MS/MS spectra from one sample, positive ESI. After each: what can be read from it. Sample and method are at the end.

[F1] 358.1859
m/z=54.896, height=0.06;
m/z=57.004, height=0.06;
m/z=71.020, height=0.04;
m/z=73.064, height=0.08, label=C4H9O+;
m/z=81.055, height=0.03;
m/z=84.933, height=0.05;
m/z=91.003, height=0.05, label=C2H3O4+;
m/z=97.069, height=0.03;
m/z=99.008, height=1.00, label=C4H3O3+;
m/z=100.033, height=0.41;
m/z=123.108, height=0.04;
m/z=177.064, height=0.04;
m/z=226.106, height=0.04, label=C11H16NO4+;
m/z=269.189, height=0.06;
m/z=270.011, height=0.15;
m/z=341.093, height=0.06
-> Best ion formula, uncertain: C17H28NO7+. Confidence 0.59. Retention 32.7 min.

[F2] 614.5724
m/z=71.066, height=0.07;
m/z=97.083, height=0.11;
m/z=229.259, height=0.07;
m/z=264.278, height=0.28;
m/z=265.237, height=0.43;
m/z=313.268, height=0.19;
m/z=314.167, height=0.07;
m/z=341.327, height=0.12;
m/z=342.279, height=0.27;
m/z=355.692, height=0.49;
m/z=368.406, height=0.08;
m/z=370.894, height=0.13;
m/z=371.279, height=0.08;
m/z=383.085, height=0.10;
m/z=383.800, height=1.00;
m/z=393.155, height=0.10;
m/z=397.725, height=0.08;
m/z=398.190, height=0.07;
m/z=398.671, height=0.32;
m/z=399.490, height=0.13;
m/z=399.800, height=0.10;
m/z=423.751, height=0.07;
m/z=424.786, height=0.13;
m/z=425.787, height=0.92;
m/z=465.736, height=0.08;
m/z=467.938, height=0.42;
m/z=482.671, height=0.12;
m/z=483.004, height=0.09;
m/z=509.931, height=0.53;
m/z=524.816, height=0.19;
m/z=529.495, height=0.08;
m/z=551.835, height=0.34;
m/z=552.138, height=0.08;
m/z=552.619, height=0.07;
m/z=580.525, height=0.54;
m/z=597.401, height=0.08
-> Best ion formula, uncertain: C37H76NO5+. Some main peaks are unassigned, so the spectrum may be mixed. Retention 32.7 min.

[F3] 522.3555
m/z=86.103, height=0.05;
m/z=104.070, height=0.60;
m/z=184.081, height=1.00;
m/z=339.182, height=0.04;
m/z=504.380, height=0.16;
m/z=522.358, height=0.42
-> Composition C26H53NO7P+; not identified further. This scan alone may not settle the call. Retention 32.7 min.

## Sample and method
Source: Homo sapiens
Acquired on: Orbitrap Eclipse
Material: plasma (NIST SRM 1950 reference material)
Method: MS/MS in quadrupole linear ion trap
Study: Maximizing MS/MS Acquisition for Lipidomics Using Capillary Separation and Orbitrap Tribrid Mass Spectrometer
